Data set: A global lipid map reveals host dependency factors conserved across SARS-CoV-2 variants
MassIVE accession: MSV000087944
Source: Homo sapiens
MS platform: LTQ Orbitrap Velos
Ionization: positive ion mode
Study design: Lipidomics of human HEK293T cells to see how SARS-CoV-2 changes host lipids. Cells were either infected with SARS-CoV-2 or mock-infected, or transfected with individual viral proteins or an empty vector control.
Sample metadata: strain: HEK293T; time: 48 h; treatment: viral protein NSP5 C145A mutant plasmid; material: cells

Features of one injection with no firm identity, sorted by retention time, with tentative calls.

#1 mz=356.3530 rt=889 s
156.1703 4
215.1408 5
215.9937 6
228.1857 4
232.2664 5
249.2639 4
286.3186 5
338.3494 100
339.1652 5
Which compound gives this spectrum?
Tentative composition C22H46NO2+. Much of the strong signal is not assigned to this ion.

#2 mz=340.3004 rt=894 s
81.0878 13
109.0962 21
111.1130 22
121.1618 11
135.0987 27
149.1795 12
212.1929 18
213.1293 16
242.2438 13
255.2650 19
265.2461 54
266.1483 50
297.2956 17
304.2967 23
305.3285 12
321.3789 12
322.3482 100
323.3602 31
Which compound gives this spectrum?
Ion formula C24H38N+; adduct and structure open. A better scan would help confirm this. Much of the strong signal is not assigned to this ion.

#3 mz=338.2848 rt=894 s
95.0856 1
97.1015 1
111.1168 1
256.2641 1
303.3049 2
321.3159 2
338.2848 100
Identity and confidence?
Fragments with one fitting formula: 111.1168 C8H15+, 97.1015 C7H13+, 95.0856 C7H11+.

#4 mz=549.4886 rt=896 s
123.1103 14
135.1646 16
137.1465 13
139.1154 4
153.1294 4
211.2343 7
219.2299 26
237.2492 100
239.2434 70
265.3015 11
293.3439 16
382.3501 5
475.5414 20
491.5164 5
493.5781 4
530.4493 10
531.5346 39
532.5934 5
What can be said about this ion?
Ion formula C35H65O4+; adduct and structure open. A better scan would help confirm this. Much of the strong signal is not assigned to this ion.

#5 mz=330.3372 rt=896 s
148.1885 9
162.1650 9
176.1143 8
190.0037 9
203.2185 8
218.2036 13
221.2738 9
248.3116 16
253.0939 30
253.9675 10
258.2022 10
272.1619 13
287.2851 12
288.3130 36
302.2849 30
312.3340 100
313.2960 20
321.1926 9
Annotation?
Tentative composition C20H44NO2+. Much of the strong signal is not assigned to this ion.

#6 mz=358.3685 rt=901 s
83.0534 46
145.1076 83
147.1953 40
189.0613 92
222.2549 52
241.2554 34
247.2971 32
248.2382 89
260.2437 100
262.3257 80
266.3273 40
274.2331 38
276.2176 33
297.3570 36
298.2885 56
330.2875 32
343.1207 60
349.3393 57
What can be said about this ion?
Tentative composition C22H48NO2+.

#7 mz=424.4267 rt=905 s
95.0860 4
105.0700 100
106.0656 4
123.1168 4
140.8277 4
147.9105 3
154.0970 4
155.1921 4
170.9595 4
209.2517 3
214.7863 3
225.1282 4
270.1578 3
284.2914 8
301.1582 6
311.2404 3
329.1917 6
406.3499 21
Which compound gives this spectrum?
Ranked ion formulas (unconfirmed): C26H54N3O+ (score 0.08, explains 37%). Fragments with one fitting formula: 105.0700 C8H9+.

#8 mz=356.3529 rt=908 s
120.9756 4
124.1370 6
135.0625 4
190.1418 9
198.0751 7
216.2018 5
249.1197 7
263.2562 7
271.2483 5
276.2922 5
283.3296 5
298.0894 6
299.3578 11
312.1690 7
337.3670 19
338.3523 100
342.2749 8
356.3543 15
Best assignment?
Tentative composition C22H46NO2+. Much of the strong signal is not assigned to this ion.

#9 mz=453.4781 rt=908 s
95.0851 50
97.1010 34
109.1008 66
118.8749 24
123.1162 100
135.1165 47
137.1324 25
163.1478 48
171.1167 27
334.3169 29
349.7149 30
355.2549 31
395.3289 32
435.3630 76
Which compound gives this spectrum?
Tentative composition C29H61N2O+.
Structure candidates for C29H60N2O [M+H]+, most likely first: 0.16 26-methylheptacosylurea, CC(C)CCCCCCCCCCCCCCCCCCCCCCCCCNC(N)=O; 0.05 octacosylurea, CCCCCCCCCCCCCCCCCCCCCCCCCCCCNC(N)=O; 0.03 2-amino-1-(1-aminocyclododecyl)-2-ethylpentadecan-1-ol, CCCCCCCCCCCCCC(N)(CC)C(O)C1(N)CCCCCCCCCCC1; 0.76 other
Peak assignments: 95.0851 = C7H11+; 97.1010 = C7H13+; 109.1008 = C8H13+; 123.1162 = C9H15+; 135.1165 = C10H15+; 137.1324 = C10H17+; 163.1478 = C12H19+

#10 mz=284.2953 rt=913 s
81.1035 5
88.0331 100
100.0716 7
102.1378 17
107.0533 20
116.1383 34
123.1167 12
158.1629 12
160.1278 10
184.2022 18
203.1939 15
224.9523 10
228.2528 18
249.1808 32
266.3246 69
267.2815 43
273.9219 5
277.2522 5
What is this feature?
Tentative composition C18H38NO+. Much of the strong signal is not assigned to this ion.

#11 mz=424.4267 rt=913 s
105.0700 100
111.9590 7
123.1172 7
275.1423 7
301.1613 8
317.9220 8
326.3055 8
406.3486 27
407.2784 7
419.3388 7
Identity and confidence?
Fragments with one fitting formula: 123.1172 C9H15+, 105.0700 C8H9+.

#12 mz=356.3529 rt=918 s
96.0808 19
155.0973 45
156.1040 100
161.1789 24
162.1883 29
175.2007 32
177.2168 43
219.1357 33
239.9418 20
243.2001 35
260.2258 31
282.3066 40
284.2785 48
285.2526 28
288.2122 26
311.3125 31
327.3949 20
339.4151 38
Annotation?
Tentative composition C22H46NO2+. Much of the strong signal is not assigned to this ion.

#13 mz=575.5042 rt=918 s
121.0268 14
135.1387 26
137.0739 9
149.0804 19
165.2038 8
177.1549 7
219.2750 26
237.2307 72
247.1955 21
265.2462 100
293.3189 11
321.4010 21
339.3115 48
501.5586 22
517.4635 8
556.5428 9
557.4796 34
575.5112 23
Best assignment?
Tentative composition C37H67O4+. A better scan would help confirm this. Much of the strong signal is not assigned to this ion.

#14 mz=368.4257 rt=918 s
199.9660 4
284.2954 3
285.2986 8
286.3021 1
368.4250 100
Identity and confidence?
Tentative composition C25H54N+.

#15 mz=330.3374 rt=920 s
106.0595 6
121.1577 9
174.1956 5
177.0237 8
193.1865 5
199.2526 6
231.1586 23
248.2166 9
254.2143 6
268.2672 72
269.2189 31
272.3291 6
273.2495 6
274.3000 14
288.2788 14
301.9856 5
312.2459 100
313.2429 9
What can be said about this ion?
Tentative composition C20H44NO2+. Much of the strong signal is not assigned to this ion.

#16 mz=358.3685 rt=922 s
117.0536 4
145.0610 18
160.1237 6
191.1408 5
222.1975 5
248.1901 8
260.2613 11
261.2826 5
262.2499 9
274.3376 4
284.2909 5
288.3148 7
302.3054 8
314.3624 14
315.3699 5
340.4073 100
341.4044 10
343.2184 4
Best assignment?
Tentative composition C22H48NO2+. Much of the strong signal is not assigned to this ion.

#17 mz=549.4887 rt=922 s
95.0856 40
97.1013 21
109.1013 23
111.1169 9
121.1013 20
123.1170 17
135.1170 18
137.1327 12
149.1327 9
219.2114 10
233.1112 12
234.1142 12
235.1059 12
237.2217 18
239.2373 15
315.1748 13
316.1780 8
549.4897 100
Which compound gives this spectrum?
Likely formula C35H66O5 ([M+H-H2O]+, ion C35H65O4+).
Peak assignments: 95.0856 = C7H11+; 97.1013 = C7H13+; 109.1013 = C8H13+; 111.1169 = C8H15+; 121.1013 = C9H13+; 123.1170 = C9H15+; 135.1170 = C10H15+; 137.1327 = C10H17+; 149.1327 = C11H17+; 219.2114 = C16H27+; 237.2217 = C16H29O+; 239.2373 = C16H31O+; 549.4897 = C35H65O4+ (precursor)

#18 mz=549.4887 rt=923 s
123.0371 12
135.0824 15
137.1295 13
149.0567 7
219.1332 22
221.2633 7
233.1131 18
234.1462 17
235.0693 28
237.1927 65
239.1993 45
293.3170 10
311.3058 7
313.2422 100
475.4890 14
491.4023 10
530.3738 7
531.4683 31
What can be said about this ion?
Ion formula C35H65O4+; adduct and structure open. A better scan would help confirm this. Much of the strong signal is not assigned to this ion.

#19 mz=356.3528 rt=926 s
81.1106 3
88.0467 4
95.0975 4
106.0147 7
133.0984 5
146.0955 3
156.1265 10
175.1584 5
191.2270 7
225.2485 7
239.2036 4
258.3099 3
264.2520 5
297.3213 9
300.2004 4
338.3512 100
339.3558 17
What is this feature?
Tentative composition C22H46NO2+. Much of the strong signal is not assigned to this ion.

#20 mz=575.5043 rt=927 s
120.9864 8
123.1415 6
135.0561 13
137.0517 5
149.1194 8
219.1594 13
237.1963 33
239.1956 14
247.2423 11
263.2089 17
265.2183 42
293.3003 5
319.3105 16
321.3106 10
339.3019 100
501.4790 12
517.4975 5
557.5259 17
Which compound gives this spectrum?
Tentative composition C37H67O4+. A better scan would help confirm this. Much of the strong signal is not assigned to this ion.

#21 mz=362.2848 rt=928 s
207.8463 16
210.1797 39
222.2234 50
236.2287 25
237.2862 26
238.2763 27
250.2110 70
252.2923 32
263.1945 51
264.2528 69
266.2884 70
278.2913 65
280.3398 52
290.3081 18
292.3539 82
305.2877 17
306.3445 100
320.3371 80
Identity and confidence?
Ion formula C26H36N+; adduct and structure open. A better scan would help confirm this. Much of the strong signal is not assigned to this ion.

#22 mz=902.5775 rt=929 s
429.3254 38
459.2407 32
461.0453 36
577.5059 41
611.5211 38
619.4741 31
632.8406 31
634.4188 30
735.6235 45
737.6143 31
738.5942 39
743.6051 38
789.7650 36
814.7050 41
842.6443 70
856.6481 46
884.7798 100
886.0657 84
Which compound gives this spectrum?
Tentative composition C47H85NO13P+. A better scan would help confirm this.

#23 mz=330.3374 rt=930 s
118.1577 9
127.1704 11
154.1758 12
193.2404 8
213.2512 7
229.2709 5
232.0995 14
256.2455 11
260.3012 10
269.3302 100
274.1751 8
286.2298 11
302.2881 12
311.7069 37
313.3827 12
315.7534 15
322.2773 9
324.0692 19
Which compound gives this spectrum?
Tentative composition C20H44NO2+. Much of the strong signal is not assigned to this ion.

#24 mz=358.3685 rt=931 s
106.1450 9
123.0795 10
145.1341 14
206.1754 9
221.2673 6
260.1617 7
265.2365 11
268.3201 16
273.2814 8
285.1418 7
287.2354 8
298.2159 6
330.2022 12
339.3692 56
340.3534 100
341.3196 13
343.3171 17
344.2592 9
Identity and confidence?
Tentative composition C22H48NO2+.

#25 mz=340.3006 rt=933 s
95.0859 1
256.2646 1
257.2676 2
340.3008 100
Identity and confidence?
Ion formula C24H38N+; adduct and structure open. A better scan would help confirm this.
